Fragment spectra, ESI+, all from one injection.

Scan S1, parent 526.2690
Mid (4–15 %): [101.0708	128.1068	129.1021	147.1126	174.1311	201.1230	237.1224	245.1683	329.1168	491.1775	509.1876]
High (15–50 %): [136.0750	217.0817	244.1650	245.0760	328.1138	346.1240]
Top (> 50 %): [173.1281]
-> Fragments with one fitting formula: 173.1281 C8H17N2O2+, 147.1126 C6H15N2O2+, 136.0750 C8H10NO+, 128.1068 C7H14NO+, 101.0708 C4H9N2O+. Commonly read as 136.0750 (tyrosine immonium), though other structures fit. No confident formula. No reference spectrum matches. Retention 165 s.

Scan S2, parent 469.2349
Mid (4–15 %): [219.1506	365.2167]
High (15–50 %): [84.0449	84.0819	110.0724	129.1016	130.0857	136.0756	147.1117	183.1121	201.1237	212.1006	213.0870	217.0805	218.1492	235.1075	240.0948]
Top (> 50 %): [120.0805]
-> Fragments with one fitting formula: 136.0756 C8H10NO+, 130.0857 C6H12NO2+. Commonly read as 136.0756 (tyrosine immonium), though other structures fit. No confident formula. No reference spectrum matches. Retention 165 s.

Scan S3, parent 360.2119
High (15–50 %): [72.0813 [C4H10N+]	84.0455	84.0802 [C5H10N+]	102.0555 [C4H8NO2+]	129.1022	136.0772	143.1173 [C7H15N2O+]	147.1107	225.0984 [C11H15NO4+•]	229.1162	285.1340]
Top (> 50 %): [86.0970 [C5H12N+]	110.0712 [C5H8N3+]	120.0802	132.1019 [C6H14NO2+]	197.1280 [C10H17N2O2+]	201.1233 [C9H17N2O3+]	243.1327 [C11H19N2O4+]]
-> [M+H]+ of C16H29N3O6; a weak lead is Glu-Leu-Val, CC(C)CC(NC(=O)C(N)CCC(=O)O)C(=O)NC(C(=O)O)C(C)C or something close to it. Retention 166 s.
Possible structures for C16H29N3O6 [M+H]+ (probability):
  Val-Glu-Leu, CC(C)CC(NC(=O)C(CCC(=O)O)NC(=O)C(N)C(C)C)C(=O)O 0.11
  Glu-Leu-Val, CC(C)CC(NC(=O)C(N)CCC(=O)O)C(=O)NC(C(=O)O)C(C)C 0.06
  Val-Glu-Ile, CCC(C)C(NC(=O)C(CCC(=O)O)NC(=O)C(N)C(C)C)C(=O)O 0.06
  Glu-Val-Leu, CC(C)CC(NC(=O)C(NC(=O)C(N)CCC(=O)O)C(C)C)C(=O)O 0.04
  Glu-Ile-Val, CCC(C)C(NC(=O)C(N)CCC(=O)O)C(=O)NC(C(=O)O)C(C)C 0.03
  other 0.70

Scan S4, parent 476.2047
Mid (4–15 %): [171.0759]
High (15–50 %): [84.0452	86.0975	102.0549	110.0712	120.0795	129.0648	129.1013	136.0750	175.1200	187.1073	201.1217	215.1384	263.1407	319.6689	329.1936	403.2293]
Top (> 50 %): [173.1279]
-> Fragments with one fitting formula: 173.1279 C8H17N2O2+, 171.0759 C7H11N2O3+, 110.0712 C5H8N3+, 102.0549 C4H8NO2+. Commonly read as 110.0712 (histidine immonium), though other structures fit. No confident formula. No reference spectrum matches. Retention 166 s.

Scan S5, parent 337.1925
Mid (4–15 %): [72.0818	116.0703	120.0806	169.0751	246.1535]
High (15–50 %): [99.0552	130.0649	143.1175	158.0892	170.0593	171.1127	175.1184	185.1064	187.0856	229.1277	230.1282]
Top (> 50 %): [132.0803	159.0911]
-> Fragments with one fitting formula: 171.1127 C8H15N2O2+, 159.0911 C10H11N2+, 143.1175 C7H15N2O+, 132.0803 C9H10N+, 130.0649 C9H8N+, 116.0703 C5H10NO2+, 99.0552 C4H7N2O+. Commonly read as 159.0911 (tryptophan immonium), 130.0649 (indole methylene), though other structures fit. No confident formula. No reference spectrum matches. Retention 167 s.

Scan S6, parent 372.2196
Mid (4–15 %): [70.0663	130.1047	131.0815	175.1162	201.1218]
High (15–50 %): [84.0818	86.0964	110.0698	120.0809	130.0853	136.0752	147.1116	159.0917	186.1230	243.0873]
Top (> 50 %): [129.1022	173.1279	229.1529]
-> Fragments with one fitting formula: 173.1279 C8H17N2O2+, 159.0917 C10H11N2+, 136.0752 C8H10NO+, 131.0815 C5H11N2O2+, 86.0964 C5H12N+. Commonly read as 159.0917 (tryptophan immonium), 136.0752 (tyrosine immonium), 86.0964 (leucine or isoleucine immonium), though other structures fit. No confident formula. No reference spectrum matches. Retention 168 s.

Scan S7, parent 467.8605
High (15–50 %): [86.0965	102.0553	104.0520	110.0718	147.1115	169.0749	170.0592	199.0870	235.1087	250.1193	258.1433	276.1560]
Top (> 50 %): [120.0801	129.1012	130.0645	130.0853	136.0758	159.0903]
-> Fragments with one fitting formula: 136.0758 C8H10NO+, 130.0645 C9H8N+, 102.0553 C4H8NO2+, 86.0965 C5H12N+. Commonly read as 136.0758 (tyrosine immonium), 130.0645 (indole methylene), 86.0965 (leucine or isoleucine immonium), though other structures fit. No confident formula. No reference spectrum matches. Retention 168 s.

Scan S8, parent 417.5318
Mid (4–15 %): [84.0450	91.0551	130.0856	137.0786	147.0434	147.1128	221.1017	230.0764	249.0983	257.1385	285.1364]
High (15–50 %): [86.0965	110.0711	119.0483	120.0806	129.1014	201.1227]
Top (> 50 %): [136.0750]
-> Fragments with one fitting formula: 147.1128 C6H15N2O2+, 130.0856 C6H12NO2+, 110.0711 C5H8N3+, 86.0965 C5H12N+. Commonly read as 110.0711 (histidine immonium), though other structures fit. No confident formula. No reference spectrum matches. Retention 169 s.

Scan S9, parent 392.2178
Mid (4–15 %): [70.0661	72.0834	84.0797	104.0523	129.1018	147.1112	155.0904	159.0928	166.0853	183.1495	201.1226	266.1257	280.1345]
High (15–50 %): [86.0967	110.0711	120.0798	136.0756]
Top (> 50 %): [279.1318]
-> Ion formula probably C20H30N3O5+. A better scan would help confirm this. Retention 169 s.

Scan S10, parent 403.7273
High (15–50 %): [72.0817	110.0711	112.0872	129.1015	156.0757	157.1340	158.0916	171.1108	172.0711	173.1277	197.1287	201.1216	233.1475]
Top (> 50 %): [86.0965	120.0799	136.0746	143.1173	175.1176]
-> Fragments with one fitting formula: 172.0711 C6H10N3O3+, 158.0916 C6H12N3O2+, 143.1173 C7H15N2O+, 110.0711 C5H8N3+, 86.0965 C5H12N+. Commonly read as 110.0711 (histidine immonium), 86.0965 (leucine or isoleucine immonium), though other structures fit. No confident formula. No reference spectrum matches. Retention 169 s.

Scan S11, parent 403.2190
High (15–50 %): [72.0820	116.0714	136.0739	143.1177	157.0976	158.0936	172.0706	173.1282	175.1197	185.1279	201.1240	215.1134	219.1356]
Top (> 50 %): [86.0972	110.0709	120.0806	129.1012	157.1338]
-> Fragments with one fitting formula: 173.1282 C8H17N2O2+, 157.1338 C8H17N2O+, 143.1177 C7H15N2O+, 110.0709 C5H8N3+. Commonly read as 110.0709 (histidine immonium), though other structures fit. No confident formula. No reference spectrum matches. Retention 171 s.

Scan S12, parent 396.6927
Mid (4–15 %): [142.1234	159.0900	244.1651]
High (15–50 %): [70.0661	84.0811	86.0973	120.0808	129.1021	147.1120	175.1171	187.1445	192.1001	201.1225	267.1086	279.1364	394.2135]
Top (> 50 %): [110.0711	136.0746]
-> Fragments with one fitting formula: 147.1120 C6H15N2O2+, 110.0711 C5H8N3+, 84.0811 C5H10N+. Commonly read as 110.0711 (histidine immonium), 84.0811 (lysine or pipecolate immonium), though other structures fit. No confident formula. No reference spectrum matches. Retention 171 s.

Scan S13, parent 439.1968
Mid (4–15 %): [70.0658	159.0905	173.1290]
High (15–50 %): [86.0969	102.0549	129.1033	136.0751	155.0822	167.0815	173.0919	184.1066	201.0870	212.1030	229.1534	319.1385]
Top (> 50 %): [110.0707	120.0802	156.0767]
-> Fragments with one fitting formula: 173.0919 C7H13N2O3+, 167.0815 C8H11N2O2+, 156.0767 C6H10N3O2+, 136.0751 C8H10NO+, 110.0707 C5H8N3+, 102.0549 C4H8NO2+, 86.0969 C5H12N+. Commonly read as 136.0751 (tyrosine immonium), 110.0707 (histidine immonium), 86.0969 (leucine or isoleucine immonium), though other structures fit. No confident formula. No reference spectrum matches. Retention 172 s.

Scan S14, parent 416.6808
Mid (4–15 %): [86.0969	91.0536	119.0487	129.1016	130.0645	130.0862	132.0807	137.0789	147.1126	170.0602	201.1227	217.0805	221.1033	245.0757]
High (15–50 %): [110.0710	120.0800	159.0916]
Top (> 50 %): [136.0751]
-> Fragments with one fitting formula: 159.0916 C10H11N2+, 147.1126 C6H15N2O2+, 136.0751 C8H10NO+, 132.0807 C9H10N+, 130.0862 C6H12NO2+, 130.0645 C9H8N+, 110.0710 C5H8N3+, 91.0536 C7H7+, 86.0969 C5H12N+. Commonly read as 159.0916 (tryptophan immonium), 136.0751 (tyrosine immonium), 110.0710 (histidine immonium), though other structures fit. No confident formula. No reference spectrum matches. Retention 172 s.

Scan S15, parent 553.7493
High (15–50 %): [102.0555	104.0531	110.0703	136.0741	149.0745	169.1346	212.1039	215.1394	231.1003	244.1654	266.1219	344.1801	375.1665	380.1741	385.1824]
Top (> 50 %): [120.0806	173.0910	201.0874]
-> No confident formula. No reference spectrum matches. Retention 172 s.

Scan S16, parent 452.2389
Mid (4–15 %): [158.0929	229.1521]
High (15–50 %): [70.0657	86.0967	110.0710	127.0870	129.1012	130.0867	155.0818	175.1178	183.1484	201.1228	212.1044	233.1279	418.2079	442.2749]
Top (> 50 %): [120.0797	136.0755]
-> Fragments with one fitting formula: 155.0818 C7H11N2O2+, 136.0755 C8H10NO+, 110.0710 C5H8N3+, 86.0967 C5H12N+. Commonly read as 136.0755 (tyrosine immonium), 110.0710 (histidine immonium), 86.0967 (leucine or isoleucine immonium), though other structures fit. No confident formula. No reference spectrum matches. Retention 173 s.

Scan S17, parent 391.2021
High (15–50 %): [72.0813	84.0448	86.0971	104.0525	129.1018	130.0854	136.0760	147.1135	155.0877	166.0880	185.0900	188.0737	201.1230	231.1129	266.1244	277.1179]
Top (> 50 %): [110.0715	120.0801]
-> Fragments with one fitting formula: 84.0448 C4H6NO+. Commonly read as 84.0448 (glutamate or glutamine fragment), though other structures fit. No confident formula. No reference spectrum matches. Retention 174 s.

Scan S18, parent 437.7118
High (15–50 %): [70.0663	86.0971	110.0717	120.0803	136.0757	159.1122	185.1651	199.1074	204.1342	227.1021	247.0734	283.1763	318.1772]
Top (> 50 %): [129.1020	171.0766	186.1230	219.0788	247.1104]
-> Fragments with one fitting formula: 171.0766 C7H11N2O3+, 159.1122 C7H15N2O2+, 136.0757 C8H10NO+. Commonly read as 136.0757 (tyrosine immonium), though other structures fit. No confident formula. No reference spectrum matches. Retention 175 s.

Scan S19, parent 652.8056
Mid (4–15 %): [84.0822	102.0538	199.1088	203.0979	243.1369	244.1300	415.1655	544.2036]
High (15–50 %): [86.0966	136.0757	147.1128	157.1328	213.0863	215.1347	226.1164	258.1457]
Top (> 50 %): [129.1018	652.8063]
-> Fragments with one fitting formula: 147.1128 C6H15N2O2+, 136.0757 C8H10NO+, 86.0966 C5H12N+. Commonly read as 136.0757 (tyrosine immonium), 86.0966 (leucine or isoleucine immonium), though other structures fit. No confident formula. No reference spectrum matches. Retention 176 s.

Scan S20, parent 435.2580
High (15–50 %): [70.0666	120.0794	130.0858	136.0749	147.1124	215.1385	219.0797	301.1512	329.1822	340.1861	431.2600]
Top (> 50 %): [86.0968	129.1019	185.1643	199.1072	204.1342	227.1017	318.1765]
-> Fragments with one fitting formula: 147.1124 C6H15N2O2+, 130.0858 C6H12NO2+, 86.0968 C5H12N+. Commonly read as 86.0968 (leucine or isoleucine immonium), though other structures fit. No confident formula. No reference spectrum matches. Retention 177 s.

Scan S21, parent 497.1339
Mid (4–15 %): [76.0231	110.0711 [C5H8N3+]	120.0801	131.0530	142.0311 [C6H8NOS+]	145.0597 [C5H9N2O3+]	149.0420	162.0217 [C5H8NO3S+]	189.0321 [C6H9N2O3S+]	209.1393 [C10H17N4O+]	229.0621	276.0720]
High (15–50 %): [172.0597 [C7H10NO4+]	179.0479	247.0739	275.0686 [C10H15N2O5S+]]
Top (> 50 %): [130.0496 [C5H8NO3+]	148.0385 [C8H6NO2+]]
-> Likely formula C20H24N4O9S ([M+H]+, ion C20H25N4O9S+). Retention 177 s.
Possible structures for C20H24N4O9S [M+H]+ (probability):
  CC(=O)NC(CCC(=O)NC(CSC(=O)c1ccccc1NC=O)C(=O)NCC(=O)O)C(=O)O (in silico) 0.10
  other 0.90

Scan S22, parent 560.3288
Mid (4–15 %): [102.0546 [C4H8NO2+]	143.1176 [C7H15N2O+]	186.1683	201.1218	214.1635	219.1325	229.1539 [C11H21N2O3+]	330.1690	343.2041]
High (15–50 %): [86.0976	197.1277 [C10H17N2O2+]	229.1173 [C10H17N2O4+]	243.1332 [C11H19N2O4+]	279.1329 [C14H19N2O4+]]
Top (> 50 %): [185.1641 [C10H21N2O+]	213.1589 [C11H21N2O2+]	215.1384 [C10H19N2O3+]	342.2022 [C16H28N3O5+]]
-> [M+H]+ of C25H45N5O9; a weak lead is CCC(C)C(NC(=O)C(NC(=O)C(CC(C)C)NC(=O)C(N)CCC(=O)O)C(C)C)C(=O)NC(CO)C(=O)O or something close to it. Retention 177 s.

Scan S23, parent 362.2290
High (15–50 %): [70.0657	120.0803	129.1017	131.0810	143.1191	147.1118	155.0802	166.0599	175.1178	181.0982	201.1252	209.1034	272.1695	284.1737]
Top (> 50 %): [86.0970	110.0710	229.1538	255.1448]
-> Fragments with one fitting formula: 131.0810 C5H11N2O2+, 110.0710 C5H8N3+. Commonly read as 110.0710 (histidine immonium), though other structures fit. No confident formula. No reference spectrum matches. Retention 178 s.

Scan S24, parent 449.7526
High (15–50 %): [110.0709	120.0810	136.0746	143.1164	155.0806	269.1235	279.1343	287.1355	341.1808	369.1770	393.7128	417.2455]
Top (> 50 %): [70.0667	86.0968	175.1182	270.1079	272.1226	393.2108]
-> Fragments with one fitting formula: 110.0709 C5H8N3+, 86.0968 C5H12N+. Commonly read as 110.0709 (histidine immonium), 86.0968 (leucine or isoleucine immonium), though other structures fit. No confident formula. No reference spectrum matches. Retention 179 s.

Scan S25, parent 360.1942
High (15–50 %): [70.0668	84.0815 [C5H10N+]	104.0535 [C4H10NS+]	120.0805	129.1011	131.0816 [C5H11N2O2+]	156.1013 [C8H14NO2+]	166.0852 [C9H12NO2+]	175.1195	181.1021	183.1125 [C9H15N2O2+]]
Top (> 50 %): [86.0971 [C5H12N+]	110.0710 [C5H8N3+]	141.1016 [C7H13N2O+]	155.1173 [C8H15N2O+]	200.1393 [C9H18N3O2+]	201.1227 [C9H17N2O3+]	229.1551 [C11H21N2O3+]]
-> Ion formula probably C16H30N3O4S+. A better scan would help confirm this. Retention 179 s.
Possible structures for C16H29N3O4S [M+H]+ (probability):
  Met-Pro-Ile, CCC(C)C(NC(=O)C1CCCN1C(=O)C(N)CCSC)C(=O)O 0.12
  Met-Pro-Leu, CSCCC(N)C(=O)N1CCCC1C(=O)NC(CC(C)C)C(=O)O 0.09
  other 0.79

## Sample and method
Organism: Mus musculus
Acquired on: impact
Sample: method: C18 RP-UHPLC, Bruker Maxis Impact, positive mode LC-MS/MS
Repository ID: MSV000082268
